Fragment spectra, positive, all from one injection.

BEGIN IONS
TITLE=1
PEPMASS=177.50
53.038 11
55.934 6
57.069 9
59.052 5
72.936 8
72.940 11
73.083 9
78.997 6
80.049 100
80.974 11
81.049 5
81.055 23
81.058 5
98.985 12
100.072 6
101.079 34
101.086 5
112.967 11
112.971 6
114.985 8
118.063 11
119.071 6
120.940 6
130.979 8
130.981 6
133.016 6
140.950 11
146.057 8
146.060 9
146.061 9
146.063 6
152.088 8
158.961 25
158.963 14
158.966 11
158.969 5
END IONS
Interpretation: Not annotated. Retention 105 s.

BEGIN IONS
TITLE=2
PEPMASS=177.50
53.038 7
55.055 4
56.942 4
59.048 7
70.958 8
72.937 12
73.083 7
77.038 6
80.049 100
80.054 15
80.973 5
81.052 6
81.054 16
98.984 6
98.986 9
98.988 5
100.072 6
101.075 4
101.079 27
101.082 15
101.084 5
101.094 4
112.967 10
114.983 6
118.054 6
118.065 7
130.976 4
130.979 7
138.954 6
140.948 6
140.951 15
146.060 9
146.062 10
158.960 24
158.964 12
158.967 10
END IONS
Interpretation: Likely inorganic or metal-containing ion. This scan alone may not settle the call. (p = 0.78). Retention 108 s.

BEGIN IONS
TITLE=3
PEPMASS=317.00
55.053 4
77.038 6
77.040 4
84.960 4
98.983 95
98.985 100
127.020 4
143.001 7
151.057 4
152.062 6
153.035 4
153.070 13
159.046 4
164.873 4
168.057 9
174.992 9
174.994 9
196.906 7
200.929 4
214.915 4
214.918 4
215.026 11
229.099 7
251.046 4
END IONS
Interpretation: Small ions: 77.038 C6H5+. Retention 108 s.

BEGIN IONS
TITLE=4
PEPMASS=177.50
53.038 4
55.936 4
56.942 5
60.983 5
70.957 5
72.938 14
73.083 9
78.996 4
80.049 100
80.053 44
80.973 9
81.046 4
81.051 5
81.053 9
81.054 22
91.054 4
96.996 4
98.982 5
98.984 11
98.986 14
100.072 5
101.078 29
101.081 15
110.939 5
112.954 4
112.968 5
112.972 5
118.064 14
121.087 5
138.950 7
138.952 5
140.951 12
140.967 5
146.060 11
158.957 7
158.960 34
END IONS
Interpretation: Likely inorganic or metal-containing ion. This scan alone may not settle the call. (p = 0.78). Retention 109 s.

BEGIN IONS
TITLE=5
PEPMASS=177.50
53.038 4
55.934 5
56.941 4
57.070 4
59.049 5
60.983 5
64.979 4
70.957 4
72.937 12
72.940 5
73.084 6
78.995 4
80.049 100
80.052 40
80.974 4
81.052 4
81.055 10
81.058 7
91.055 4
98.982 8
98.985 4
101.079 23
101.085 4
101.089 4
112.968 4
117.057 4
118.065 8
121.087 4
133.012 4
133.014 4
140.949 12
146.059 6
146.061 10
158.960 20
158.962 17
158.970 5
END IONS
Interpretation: Likely inorganic or metal-containing ion. This scan alone may not settle the call. (p = 0.78). Retention 109 s.

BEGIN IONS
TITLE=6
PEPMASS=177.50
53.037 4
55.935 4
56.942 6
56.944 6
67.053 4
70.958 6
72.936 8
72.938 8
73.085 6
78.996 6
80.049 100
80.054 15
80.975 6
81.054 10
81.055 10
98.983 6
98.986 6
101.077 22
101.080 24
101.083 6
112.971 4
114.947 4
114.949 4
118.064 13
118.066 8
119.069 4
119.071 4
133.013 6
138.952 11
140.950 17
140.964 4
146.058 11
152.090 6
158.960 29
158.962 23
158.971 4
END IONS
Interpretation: Likely inorganic or metal-containing ion. This scan alone may not settle the call. (p = 0.78). Retention 110 s.

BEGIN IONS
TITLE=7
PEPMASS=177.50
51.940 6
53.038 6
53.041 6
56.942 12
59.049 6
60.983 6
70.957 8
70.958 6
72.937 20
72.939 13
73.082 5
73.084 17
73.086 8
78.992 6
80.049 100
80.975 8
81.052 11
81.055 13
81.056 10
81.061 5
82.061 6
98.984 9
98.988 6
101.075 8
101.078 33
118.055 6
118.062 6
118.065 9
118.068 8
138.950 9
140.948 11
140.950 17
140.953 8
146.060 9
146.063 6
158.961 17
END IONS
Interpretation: Likely inorganic or metal-containing ion. This scan alone may not settle the call. (p = 0.78). Retention 110 s.

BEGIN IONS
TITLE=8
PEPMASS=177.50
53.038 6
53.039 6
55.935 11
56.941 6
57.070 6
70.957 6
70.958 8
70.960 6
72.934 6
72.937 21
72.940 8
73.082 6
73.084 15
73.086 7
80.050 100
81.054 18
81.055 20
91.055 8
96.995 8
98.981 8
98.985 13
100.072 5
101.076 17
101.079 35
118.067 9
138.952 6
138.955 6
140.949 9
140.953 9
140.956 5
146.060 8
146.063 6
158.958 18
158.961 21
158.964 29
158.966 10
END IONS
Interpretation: Likely inorganic or metal-containing ion. This scan alone may not settle the call. (p = 0.78). Retention 111 s.

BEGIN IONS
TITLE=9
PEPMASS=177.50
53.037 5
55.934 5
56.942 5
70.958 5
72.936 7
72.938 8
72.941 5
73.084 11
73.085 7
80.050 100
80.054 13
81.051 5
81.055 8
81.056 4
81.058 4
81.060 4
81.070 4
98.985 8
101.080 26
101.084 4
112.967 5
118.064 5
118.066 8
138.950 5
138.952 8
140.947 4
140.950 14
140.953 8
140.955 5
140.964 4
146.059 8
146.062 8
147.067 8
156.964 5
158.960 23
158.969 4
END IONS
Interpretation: Likely inorganic or metal-containing ion. This scan alone may not settle the call. (p = 0.78). Retention 112 s.

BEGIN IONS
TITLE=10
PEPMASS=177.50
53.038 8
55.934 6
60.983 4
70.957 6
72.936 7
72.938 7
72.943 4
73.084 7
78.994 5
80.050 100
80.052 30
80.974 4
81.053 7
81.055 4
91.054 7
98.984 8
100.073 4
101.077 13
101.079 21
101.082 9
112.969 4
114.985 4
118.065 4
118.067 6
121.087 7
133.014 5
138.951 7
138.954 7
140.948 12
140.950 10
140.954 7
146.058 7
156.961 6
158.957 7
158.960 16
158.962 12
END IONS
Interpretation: Likely inorganic or metal-containing ion. This scan alone may not settle the call. (p = 0.78). Retention 112 s.

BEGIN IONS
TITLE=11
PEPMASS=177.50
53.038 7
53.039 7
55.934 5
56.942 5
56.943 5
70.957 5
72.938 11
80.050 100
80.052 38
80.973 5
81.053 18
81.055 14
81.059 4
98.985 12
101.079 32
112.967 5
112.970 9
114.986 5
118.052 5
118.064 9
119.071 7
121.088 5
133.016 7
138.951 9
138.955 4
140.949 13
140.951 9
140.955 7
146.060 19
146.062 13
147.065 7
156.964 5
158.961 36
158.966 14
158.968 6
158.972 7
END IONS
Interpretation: Likely inorganic or metal-containing ion. This scan alone may not settle the call. (p = 0.78). Retention 113 s.

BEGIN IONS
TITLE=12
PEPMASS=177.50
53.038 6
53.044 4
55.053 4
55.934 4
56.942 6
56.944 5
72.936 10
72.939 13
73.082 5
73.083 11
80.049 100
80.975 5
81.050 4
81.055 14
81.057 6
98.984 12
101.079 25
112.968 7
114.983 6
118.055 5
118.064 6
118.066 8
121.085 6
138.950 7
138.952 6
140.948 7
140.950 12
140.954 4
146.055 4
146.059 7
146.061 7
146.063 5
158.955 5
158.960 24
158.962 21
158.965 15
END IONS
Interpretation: Likely inorganic or metal-containing ion. This scan alone may not settle the call. (p = 0.78). Retention 113 s.

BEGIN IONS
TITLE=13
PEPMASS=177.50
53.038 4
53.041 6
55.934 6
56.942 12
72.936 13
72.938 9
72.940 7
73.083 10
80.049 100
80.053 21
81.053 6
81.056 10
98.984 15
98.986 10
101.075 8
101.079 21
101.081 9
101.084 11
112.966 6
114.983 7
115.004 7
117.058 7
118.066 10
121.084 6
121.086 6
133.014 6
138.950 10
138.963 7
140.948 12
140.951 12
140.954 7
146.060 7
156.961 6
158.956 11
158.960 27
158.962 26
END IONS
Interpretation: Likely inorganic or metal-containing ion. This scan alone may not settle the call. (p = 0.78). Retention 114 s.

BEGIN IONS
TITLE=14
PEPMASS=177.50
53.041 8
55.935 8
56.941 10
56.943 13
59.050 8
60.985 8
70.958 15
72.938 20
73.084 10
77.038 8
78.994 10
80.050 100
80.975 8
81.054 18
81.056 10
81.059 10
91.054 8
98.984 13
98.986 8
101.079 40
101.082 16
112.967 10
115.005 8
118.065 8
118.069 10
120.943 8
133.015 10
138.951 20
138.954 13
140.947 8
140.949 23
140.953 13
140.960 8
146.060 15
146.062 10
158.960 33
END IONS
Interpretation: Likely inorganic or metal-containing ion. This scan alone may not settle the call. (p = 0.78). Retention 115 s.

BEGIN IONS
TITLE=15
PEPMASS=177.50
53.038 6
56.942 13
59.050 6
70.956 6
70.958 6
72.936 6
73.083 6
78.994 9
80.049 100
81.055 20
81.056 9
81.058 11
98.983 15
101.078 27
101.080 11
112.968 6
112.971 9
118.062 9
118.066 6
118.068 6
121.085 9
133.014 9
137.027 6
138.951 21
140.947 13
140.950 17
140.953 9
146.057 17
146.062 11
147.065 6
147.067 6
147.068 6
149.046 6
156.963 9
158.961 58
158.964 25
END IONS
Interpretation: Likely inorganic or metal-containing ion. This scan alone may not settle the call. (p = 0.78). Retention 115 s.

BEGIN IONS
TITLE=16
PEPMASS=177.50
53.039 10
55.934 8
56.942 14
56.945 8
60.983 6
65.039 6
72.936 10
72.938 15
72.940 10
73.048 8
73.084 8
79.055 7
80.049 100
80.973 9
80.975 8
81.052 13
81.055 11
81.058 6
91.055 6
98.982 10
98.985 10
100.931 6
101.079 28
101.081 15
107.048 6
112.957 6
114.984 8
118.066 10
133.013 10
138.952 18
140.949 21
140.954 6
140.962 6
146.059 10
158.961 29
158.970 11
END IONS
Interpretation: Likely inorganic or metal-containing ion. This scan alone may not settle the call. (p = 0.78). Retention 116 s.

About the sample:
Method: in-house method, reversed-phase LC-HRMS
Run type: blank
Keywords: Network
Accession: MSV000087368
